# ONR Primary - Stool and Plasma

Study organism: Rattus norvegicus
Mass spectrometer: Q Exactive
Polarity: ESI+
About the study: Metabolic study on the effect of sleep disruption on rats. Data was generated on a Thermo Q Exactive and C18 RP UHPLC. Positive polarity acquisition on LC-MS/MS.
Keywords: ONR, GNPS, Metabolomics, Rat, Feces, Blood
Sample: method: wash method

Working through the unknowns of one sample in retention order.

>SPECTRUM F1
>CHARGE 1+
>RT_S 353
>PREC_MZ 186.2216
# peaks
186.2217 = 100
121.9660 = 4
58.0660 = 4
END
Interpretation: The ion is C12H28N+. A better scan would help confirm this.

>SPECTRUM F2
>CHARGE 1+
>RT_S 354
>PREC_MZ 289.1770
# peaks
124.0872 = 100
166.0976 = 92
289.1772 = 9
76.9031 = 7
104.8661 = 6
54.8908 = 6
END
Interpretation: Best ion formula, uncertain: C14H21N6O+. Confidence 0.52.
Fragment ions: 124.0872 C6H10N3+ (loss of C8H11N3O); 166.0976 C8H12N3O+ (loss of C6H9N3); 289.1772 C14H21N6O+ (precursor)
Ranked candidates for C14H20N6O [M+H]+: Cc1cc(C)nc(NC2CCc3nn(C)c(=O)n3CC2)n1 16%; other 84%

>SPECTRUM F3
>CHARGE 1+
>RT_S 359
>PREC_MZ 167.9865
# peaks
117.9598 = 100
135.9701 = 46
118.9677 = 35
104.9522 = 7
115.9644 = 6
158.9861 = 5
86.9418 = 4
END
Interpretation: Reads as inorganic or metal-containing ion. Confidence 0.80.
